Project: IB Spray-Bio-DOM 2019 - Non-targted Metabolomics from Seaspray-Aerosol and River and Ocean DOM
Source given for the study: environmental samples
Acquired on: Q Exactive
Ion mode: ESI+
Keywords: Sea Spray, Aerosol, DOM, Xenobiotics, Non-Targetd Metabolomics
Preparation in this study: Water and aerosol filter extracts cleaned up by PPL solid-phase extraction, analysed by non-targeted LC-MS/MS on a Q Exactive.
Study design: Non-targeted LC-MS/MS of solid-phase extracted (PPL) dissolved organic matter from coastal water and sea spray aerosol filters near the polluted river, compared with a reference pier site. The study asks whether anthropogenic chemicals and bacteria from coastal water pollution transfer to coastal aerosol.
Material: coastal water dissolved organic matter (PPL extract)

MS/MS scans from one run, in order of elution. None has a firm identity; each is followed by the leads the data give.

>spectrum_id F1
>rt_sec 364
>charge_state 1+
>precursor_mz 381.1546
{381.154, 100} (C19H25O8+ (precursor))
{363.186, 25}
{363.140, 39}
{349.129, 27} (C18H21O7+ (loss of CH4O))
{345.170, 25}
{317.139, 33} (C18H21O5+ (loss of CH2O2 + H2O))
{303.123, 38} (C17H19O5+ (loss of C2H6O3))
{289.144, 25} (C17H21O4+ (loss of C2H4O4))
{275.128, 28} (C16H19O4+)
{271.133, 26} (C17H19O3+)
{257.118, 34} (C16H17O3+)
{229.122, 30} (C15H17O2+)
{215.107, 27} (C14H15O2+)
{173.096, 27} (C12H13O+)
Assignment: C19H25O8+; most likely C19H24O8 as [M+H]+. No structure assigned. (p = 0.91)

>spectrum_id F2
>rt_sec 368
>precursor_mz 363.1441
{363.142, 100} (C19H23O7+ (precursor))
{345.171, 50}
{345.133, 28} (C19H21O6+ (loss of H2O))
{331.120, 20}
{327.160, 24}
{317.175, 28}
{317.138, 23} (C18H21O5+ (loss of CH2O2))
{303.160, 20}
{299.164, 28}
{285.144, 19}
{285.113, 19} (C17H17O4+ (loss of C2H6O3))
{271.133, 20} (C17H19O3+ (loss of C2H4O4))
{257.153, 23} (C17H21O2+)
{257.117, 18} (C16H17O3+)
Assignment: C19H23O7+; most likely C19H22O7 as [M+H]+. No structure assigned. (p = 0.87)

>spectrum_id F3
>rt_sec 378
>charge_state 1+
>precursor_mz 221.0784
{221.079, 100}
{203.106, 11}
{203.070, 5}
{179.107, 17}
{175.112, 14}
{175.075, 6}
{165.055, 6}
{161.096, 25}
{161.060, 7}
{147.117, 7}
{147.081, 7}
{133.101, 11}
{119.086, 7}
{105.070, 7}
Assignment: C10H14NaO4+; most likely C10H14O4 as [M+Na]+. No structure assigned.

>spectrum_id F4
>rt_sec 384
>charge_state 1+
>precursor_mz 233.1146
{233.115, 100} (C12H18NaO3+ (precursor))
{215.143, 4}
{215.106, 5}
{187.148, 4}
{187.111, 7}
{173.133, 5}
{173.096, 10} (C12H13O+ (loss of H5NaO2))
{173.060, 4}
{159.117, 10} (C12H15+ (loss of H3NaO3))
{159.080, 5} (C11H11O+ (loss of CH7NaO2))
{145.101, 7} (C11H13+ (loss of CH5NaO3))
{131.086, 6} (C10H11+)
{119.086, 4} (C9H11+)
{105.070, 4} (C8H9+)
Assignment: C12H18NaO3+; most likely C12H18O3 as [M+Na]+. No structure assigned. (p = 0.76)

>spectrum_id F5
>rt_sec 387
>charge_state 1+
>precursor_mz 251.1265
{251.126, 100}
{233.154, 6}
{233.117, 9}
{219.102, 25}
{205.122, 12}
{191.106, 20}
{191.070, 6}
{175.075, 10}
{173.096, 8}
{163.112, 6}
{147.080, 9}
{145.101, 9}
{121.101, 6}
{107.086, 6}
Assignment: Losses from the precursor: H2O to 233.117, CH2O2 to 205.122, C2H4O2 to 191.106. Small ions: 163.112 C11H15O+, 145.101 C11H13+, 121.101 C9H13+, 107.086 C8H11+.

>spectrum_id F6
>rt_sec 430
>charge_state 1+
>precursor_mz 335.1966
{317.176, 10}
{317.138, 10}
{303.171, 17} (C17H23N2O3+ (loss of CH4O))
{275.177, 15} (C16H23N2O2+ (loss of C2H4O2))
{271.170, 10}
{243.139, 8} (C16H19O2+ (loss of C2H8N2O2))
{229.123, 8} (C15H17O2+)
{210.113, 13} (C11H16NO3+)
{182.118, 100} (C10H16NO2+)
{178.086, 28} (C10H12NO2+)
{150.091, 43} (C9H12NO+)
{136.076, 9} (C8H10NO+)
{126.092, 21} (C7H12NO+)
{108.081, 48} (C7H10N+)
Assignment: Ion formula probably C18H27N2O4+. (p = 0.77)

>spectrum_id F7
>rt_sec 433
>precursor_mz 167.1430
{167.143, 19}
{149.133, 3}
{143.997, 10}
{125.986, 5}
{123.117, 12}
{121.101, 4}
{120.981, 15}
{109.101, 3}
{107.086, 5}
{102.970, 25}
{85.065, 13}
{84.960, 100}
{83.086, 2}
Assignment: The ion is C11H19O+. Much of the strong signal is not assigned to this ion.

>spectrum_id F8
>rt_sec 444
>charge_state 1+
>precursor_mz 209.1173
{209.116, 47} (C12H17O3+ (precursor))
{191.106, 23} (C12H15O2+ (loss of H2O))
{177.091, 57} (C11H13O2+ (loss of CH4O))
{151.075, 34} (C9H11O2+ (loss of C3H6O))
{149.096, 56} (C10H13O+ (loss of C2H4O2))
{143.997, 34}
{137.060, 20} (C8H9O2+ (loss of C4H8O))
{135.080, 37} (C9H11O+ (loss of C3H6O2))
{123.081, 26} (C8H11O+ (loss of C4H6O2))
{121.101, 37} (C9H13+ (loss of C3H4O3))
{107.086, 35} (C8H11+)
{102.970, 21}
{93.070, 21} (C7H9+)
{84.960, 100}
Assignment: The ion is C12H17O3+. (p = 1.00)

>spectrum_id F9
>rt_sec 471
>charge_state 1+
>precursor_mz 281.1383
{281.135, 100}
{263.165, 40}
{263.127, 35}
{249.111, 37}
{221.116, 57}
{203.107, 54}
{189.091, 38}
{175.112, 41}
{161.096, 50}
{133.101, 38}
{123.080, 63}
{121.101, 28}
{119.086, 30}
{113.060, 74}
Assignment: Losses from the precursor: CH4O to 249.111, C2H4O2 to 221.116, C6H10O5 to 119.086. Small ions: 133.101 C10H13+, 123.080 C8H11O+, 121.101 C9H13+, 119.086 C9H11+, 113.060 C6H9O2+.

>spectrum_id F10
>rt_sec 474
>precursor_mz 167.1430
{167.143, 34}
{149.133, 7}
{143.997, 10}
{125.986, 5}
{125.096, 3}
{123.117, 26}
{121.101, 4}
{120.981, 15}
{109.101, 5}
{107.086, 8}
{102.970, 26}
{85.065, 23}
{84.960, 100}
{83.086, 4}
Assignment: The ion is C11H19O+. Much of the strong signal is not assigned to this ion.

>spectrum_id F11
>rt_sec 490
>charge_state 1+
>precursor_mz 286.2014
{269.172, 31}
{269.140, 33}
{251.165, 32} (C15H23O3+ (loss of H2O + NH3))
{209.154, 23} (C13H21O2+ (loss of C2H7NO2))
{195.102, 100}
{193.123, 19} (C12H17O2+ (loss of C3H11NO2))
{191.143, 25} (C13H19O+ (loss of C2H9NO3))
{183.102, 69} (C10H15O3+)
{177.091, 16}
{137.096, 15} (C9H13O+)
{123.080, 22} (C8H11O+)
{121.065, 50} (C8H9O+)
{109.101, 25} (C8H13+)
{109.065, 19} (C7H9O+)
Assignment: Ion formula probably C15H28NO4+. (p = 0.84)

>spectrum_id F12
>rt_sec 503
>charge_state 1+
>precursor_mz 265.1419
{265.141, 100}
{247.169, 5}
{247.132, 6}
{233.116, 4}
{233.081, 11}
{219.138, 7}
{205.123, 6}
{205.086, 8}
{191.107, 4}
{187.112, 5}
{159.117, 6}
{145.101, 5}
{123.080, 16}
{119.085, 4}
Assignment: Losses from the precursor: H2O to 247.132, CH4O to 233.116. Small ions: 159.117 C12H15+, 145.101 C11H13+, 123.080 C8H11O+, 119.085 C9H11+.

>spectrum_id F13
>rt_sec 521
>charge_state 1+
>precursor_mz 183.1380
{165.128, 20} (C11H17O+ (loss of H2O))
{159.969, 15}
{141.959, 10}
{131.974, 29}
{125.096, 23} (C8H13O+ (loss of C3H6O))
{123.117, 100} (C9H15+ (loss of C2H4O2))
{123.081, 32} (C8H11O+ (loss of C3H8O))
{113.964, 50}
{109.065, 9} (C7H9O+ (loss of C4H10O))
{107.086, 59} (C8H11+ (loss of C3H8O2))
{95.086, 16} (C7H11+ (loss of C4H8O2))
{85.065, 7} (C5H9O+ (loss of C6H10O))
{83.086, 7} (C6H11+)
{81.070, 25} (C6H9+)
Assignment: C11H19O2+; most likely C11H18O2 as [M+H]+. No structure assigned. (p = 0.72)

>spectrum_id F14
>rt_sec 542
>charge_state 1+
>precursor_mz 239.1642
{239.165, 95} (C14H23O3+ (precursor))
{221.154, 44} (C14H21O2+ (loss of H2O))
{193.122, 38} (C12H17O2+ (loss of C2H6O))
{179.107, 44} (C11H15O2+ (loss of C3H8O))
{165.091, 36} (C10H13O2+ (loss of C4H10O))
{161.133, 30} (C12H17+ (loss of C2H6O3))
{151.075, 41} (C9H11O2+ (loss of C5H12O))
{137.096, 47} (C9H13O+)
{133.086, 40}
{123.081, 88} (C8H11O+)
{121.101, 36} (C9H13+)
{119.086, 32} (C9H11+)
{89.060, 100}
{85.065, 32} (C5H9O+)
Assignment: The ion is C14H23O3+. A better scan would help confirm this. (p = 0.98)

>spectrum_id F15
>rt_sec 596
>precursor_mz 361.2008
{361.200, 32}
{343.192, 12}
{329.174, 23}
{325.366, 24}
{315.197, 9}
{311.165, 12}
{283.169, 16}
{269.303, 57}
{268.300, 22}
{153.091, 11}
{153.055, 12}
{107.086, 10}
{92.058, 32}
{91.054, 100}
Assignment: The ion is C21H29O5+.

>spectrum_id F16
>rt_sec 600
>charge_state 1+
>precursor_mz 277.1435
{277.144, 33} (C16H21O4+ (precursor))
{245.154, 59}
{245.117, 41} (C15H17O3+ (loss of CH4O))
{235.169, 36}
{217.158, 44}
{217.123, 82} (C14H17O2+ (loss of C2H4O2))
{203.107, 36} (C13H15O2+ (loss of C3H6O2))
{199.148, 39} (C15H19+ (loss of CH2O4))
{199.111, 30} (C14H15O+ (loss of C2H6O3))
{171.117, 38} (C13H15+)
{161.096, 28} (C11H13O+)
{157.101, 38} (C12H13+)
{151.097, 27} (C6H15O4+)
{89.060, 100}
Assignment: The ion is C16H21O4+. A better scan would help confirm this. (p = 0.97)

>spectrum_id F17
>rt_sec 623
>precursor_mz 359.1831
{359.183, 100} (C19H28NaO5+ (precursor))
{341.211, 6}
{327.197, 4}
{327.158, 4} (C18H24NaO4+ (loss of CH4O))
{159.117, 4} (C12H15+)
{145.101, 4} (C11H13+)
{133.101, 5} (C10H13+)
{119.086, 5} (C9H11+)
{109.101, 4} (C8H13+)
{109.064, 4} (C7H9O+)
{107.086, 5} (C8H11+)
{95.086, 7} (C7H11+)
{93.070, 5} (C7H9+)
{81.070, 4} (C6H9+)
Assignment: Ion formula probably C19H28NaO5+. (p = 0.58)
